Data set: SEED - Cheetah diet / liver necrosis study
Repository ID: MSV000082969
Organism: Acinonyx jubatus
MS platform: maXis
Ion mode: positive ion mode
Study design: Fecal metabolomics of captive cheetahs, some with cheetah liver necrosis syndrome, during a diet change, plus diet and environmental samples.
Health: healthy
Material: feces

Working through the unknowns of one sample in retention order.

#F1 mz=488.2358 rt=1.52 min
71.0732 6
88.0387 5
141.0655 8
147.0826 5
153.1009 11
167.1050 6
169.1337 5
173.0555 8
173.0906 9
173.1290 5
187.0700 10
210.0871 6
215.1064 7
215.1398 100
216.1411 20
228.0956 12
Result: Low-mass fragments fit 173.1290 C8H17N2O2+, 173.0555 C6H9N2O4+, 169.1337 C9H17N2O+, 141.0655 C6H9N2O2+.

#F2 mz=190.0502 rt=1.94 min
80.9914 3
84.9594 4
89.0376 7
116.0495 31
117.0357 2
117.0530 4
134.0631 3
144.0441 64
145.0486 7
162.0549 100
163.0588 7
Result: Precursor loses CO to 162.0549, CH2O2 to 144.0441, C2H2O3 to 116.0495. Assigned ions: 162.0549 C9H8NO2+, 144.0441 C9H6NO+, 116.0495 C8H6N+. [M+H]+ of C10H7NO3, probably Kynurenic acid, O=C(O)c1cc(=O)c2ccccc2[nH]1. Likely class: Quinolines and derivatives. Estimated probability 0.78.
Chance of each structure for C10H7NO3 [M+H]+: Kynurenic acid, O=C(O)c1cc(=O)c2ccccc2[nH]1, p=0.78; 8-hydroxy-2-quinolinecarboxylic acid, O=C(O)c1ccc2cccc(O)c2n1, p=0.05; something else, p=0.17

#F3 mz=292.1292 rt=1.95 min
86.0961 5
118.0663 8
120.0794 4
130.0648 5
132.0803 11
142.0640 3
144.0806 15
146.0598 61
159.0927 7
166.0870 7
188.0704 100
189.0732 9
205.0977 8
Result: [M+H]+ of C14H17N3O4; a weak lead is NC(CO)C(=O)NC(Cc1c[nH]c2ccccc12)C(=O)O or something close to it. Likely class: Carboxylic acids and derivatives. Estimated probability 0.58.
Chance of each structure for C14H17N3O4 [M+H]+: NC(CO)C(=O)NC(Cc1c[nH]c2ccccc12)C(=O)O, p=0.58; something else, p=0.42

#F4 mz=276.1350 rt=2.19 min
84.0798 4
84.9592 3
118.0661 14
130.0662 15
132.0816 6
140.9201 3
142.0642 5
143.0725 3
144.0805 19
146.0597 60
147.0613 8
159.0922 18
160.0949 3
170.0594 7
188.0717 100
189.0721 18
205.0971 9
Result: Low-mass fragments fit 159.0922 C10H11N2+, 146.0597 C9H8NO+, 144.0805 C10H10N+. Possible markers: 159.0922 (tryptophan immonium).

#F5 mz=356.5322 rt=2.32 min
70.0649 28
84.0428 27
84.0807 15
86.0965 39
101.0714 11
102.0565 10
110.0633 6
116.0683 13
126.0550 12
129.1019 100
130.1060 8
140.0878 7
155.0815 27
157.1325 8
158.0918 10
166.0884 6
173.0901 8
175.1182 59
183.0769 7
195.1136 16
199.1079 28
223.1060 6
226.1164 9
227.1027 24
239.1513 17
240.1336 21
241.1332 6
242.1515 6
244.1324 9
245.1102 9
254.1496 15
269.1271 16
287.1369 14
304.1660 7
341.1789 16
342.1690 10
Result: Low-mass fragments fit 155.0815 C7H11N2O2+, 129.1019 C6H13N2O+, 86.0965 C5H12N+, 84.0807 C5H10N+, 70.0649 C4H8N+. Possible markers: 86.0965 (leucine or isoleucine immonium), 84.0807 (lysine or pipecolate immonium), 70.0649 (proline immonium).

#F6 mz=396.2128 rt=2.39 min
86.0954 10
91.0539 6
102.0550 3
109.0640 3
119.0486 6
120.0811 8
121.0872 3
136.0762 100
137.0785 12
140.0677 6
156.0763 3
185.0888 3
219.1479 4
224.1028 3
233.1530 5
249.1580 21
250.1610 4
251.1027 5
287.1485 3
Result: Main product ions: 136.0762 C8H10NO+, 120.0811 C8H10N+. [M+H]+ of C19H29N3O6; a weak lead is Tyr-Leu-Thr, CC(C)CC(NC(=O)C(N)Cc1ccc(O)cc1)C(=O)NC(C(=O)O)C(C)O or something close to it. Estimated probability 0.52.

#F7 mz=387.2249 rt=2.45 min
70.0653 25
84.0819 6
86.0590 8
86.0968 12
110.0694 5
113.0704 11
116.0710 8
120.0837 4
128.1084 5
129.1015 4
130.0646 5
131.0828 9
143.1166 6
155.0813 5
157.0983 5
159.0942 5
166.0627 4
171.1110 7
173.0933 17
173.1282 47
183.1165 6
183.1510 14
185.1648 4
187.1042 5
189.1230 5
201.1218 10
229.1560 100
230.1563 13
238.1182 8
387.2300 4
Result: Low-mass fragments fit 173.1282 C8H17N2O2+, 116.0710 C5H10NO2+, 113.0704 C5H9N2O+, 86.0968 C5H12N+, 70.0653 C4H8N+. Possible markers: 70.0653 (proline immonium).

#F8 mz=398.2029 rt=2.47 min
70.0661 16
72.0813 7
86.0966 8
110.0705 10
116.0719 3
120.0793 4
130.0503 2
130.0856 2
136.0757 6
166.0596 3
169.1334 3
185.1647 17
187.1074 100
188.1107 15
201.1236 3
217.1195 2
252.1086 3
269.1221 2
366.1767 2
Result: Low-mass fragments fit 136.0757 C8H10NO+, 86.0966 C5H12N+, 72.0813 C4H10N+.

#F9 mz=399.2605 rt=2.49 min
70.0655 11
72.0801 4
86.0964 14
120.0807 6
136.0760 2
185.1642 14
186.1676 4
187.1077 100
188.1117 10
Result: Main product ions: 187.1077 C8H15N2O3+, 185.1642 C10H21N2O+. Ion C19H35N4O5+, likely [M+H]+ of C19H34N4O5; structure open. Likely class: Polypeptides. Estimated probability 0.82.
Chance of each structure for C19H34N4O5 [M+H]+: CCC(C)C(NC(=O)C(N)C(C)C)C(=O)N1CCCC1C(=O)NC(C)C(=O)O (in silico), p=0.07; CC(C)CC(N)C(=O)NC(C(=O)N1CCCC1C(=O)NC(C)C(=O)O)C(C)C (in silico), p=0.05; CCC(C)C(N)C(=O)NC(C(=O)N1CCCC1C(=O)NC(C)C(=O)O)C(C)C (in silico), p=0.03; CC(C)CC(NC(=O)C(N)C(C)C)C(=O)N1CCCC1C(=O)NC(C)C(=O)O (in silico), p=0.03; something else, p=0.82

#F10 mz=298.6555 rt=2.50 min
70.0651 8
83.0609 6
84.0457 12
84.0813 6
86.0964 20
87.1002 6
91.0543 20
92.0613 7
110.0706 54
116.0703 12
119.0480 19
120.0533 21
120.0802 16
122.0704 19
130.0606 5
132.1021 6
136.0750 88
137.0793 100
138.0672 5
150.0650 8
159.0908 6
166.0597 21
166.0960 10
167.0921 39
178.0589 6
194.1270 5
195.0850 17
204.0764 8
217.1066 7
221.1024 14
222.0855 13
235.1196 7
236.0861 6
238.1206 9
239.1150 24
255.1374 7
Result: Low-mass fragments fit 91.0543 C7H7+, 86.0964 C5H12N+, 84.0813 C5H10N+, 83.0609 C4H7N2+, 70.0651 C4H8N+. Possible markers: 91.0543 (benzyl or tropylium), 86.0964 (leucine or isoleucine immonium).

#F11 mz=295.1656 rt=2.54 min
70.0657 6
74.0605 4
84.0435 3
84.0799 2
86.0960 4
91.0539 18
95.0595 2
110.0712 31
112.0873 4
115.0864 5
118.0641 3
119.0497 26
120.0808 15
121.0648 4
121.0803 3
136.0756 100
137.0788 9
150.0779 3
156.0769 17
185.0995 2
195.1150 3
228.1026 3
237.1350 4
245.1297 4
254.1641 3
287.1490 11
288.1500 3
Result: Likely H-Tyr-Leu-OH, CC(C)CC(NC(=O)C(N)Cc1ccc(O)cc1)C(=O)O or a close isomer (C15H22N2O4, [M+H]+). Estimated probability 0.75.

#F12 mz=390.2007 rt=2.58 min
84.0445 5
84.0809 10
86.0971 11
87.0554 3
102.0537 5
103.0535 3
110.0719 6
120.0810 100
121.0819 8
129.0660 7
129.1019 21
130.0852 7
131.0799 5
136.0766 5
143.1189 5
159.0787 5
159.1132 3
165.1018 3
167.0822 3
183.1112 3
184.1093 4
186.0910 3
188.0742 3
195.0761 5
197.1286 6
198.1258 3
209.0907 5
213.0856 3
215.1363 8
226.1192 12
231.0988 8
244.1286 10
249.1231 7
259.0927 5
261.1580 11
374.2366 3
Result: Precursor loses C5H7NO3 to 261.1580. Low-mass fragments fit 129.1019 C6H13N2O+, 129.0660 C5H9N2O2+, 120.0810 C8H10N+, 84.0809 C5H10N+, 84.0445 C4H6NO+. Possible markers: 120.0810 (phenylalanine immonium).

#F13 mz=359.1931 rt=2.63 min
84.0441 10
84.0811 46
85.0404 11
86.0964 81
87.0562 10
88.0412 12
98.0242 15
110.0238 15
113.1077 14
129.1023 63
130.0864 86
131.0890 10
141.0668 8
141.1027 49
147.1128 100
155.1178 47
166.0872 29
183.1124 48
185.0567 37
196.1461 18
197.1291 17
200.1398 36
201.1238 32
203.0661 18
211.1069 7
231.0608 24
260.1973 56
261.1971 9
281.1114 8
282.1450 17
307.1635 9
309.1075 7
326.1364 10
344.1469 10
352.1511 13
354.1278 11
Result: Low-mass fragments fit 147.1128 C6H15N2O2+, 141.1027 C7H13N2O+, 130.0864 C6H12NO2+, 129.1023 C6H13N2O+, 86.0964 C5H12N+. Possible markers: 86.0964 (leucine or isoleucine immonium). Tentative formulas, best first: C15H27N4O6+, score 0.10.

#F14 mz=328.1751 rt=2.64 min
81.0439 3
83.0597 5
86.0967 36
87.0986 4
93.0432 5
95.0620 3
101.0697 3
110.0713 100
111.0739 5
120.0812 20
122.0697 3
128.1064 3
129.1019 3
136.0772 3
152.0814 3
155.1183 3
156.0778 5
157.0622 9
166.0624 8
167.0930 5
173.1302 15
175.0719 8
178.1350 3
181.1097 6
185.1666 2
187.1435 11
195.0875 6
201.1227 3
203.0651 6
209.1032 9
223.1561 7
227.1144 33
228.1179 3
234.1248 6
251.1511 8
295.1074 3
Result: Low-mass fragments fit 120.0812 C8H10N+, 110.0713 C5H8N3+, 86.0967 C5H12N+. Possible markers: 120.0812 (phenylalanine immonium), 110.0713 (histidine immonium), 86.0967 (leucine or isoleucine immonium).

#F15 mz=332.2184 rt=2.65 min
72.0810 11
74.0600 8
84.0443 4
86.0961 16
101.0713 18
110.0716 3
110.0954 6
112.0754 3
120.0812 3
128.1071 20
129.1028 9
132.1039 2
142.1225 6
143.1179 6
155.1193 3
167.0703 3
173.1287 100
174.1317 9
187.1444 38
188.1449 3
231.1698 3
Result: Assigned ions: 187.1444 C9H19N2O2+, 173.1287 C8H17N2O2+, 128.1071 C7H14NO+, 101.0713 C4H9N2O+. Ion C15H30N3O5+, likely [M+H]+ of C15H29N3O5; structure open. Likely class: Carboxylic acids and derivatives. Estimated probability 1.00.
Chance of each structure for C15H29N3O5 [M+H]+: Thr-Val-Ile, CCC(C)C(NC(=O)C(NC(=O)C(N)C(C)O)C(C)C)C(=O)O, p=0.19; Thr-Val-Leu, CC(C)CC(NC(=O)C(NC(=O)C(N)C(C)O)C(C)C)C(=O)O, p=0.17; something else, p=0.64

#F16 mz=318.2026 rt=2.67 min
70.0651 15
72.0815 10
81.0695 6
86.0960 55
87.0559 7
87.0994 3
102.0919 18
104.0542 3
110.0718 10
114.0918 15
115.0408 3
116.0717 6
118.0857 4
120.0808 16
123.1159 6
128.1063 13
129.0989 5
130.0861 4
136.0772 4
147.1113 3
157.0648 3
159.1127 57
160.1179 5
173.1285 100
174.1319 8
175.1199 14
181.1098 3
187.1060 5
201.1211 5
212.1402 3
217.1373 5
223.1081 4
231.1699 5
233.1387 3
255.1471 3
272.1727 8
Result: Fragments: 173.1285 C8H17N2O2+, 159.1127 C7H15N2O2+, 102.0919 C5H12NO+, 86.0960 C5H12N+. [M+H]+ of C14H27N3O5; a weak lead is Ser-Val-Leu, CC(C)CC(NC(=O)C(NC(=O)C(N)CO)C(C)C)C(=O)O or something close to it. Likely class: Carboxylic acids and derivatives. Estimated probability 0.51.
Chance of each structure for C14H27N3O5 [M+H]+: Ser-Val-Ile, CCC(C)C(NC(=O)C(NC(=O)C(N)CO)C(C)C)C(=O)O, p=0.20; Ser-Val-Leu, CC(C)CC(NC(=O)C(NC(=O)C(N)CO)C(C)C)C(=O)O, p=0.15; Ser-Leu-Val, CC(C)CC(NC(=O)C(N)CO)C(=O)NC(C(=O)O)C(C)C, p=0.07; something else, p=0.58
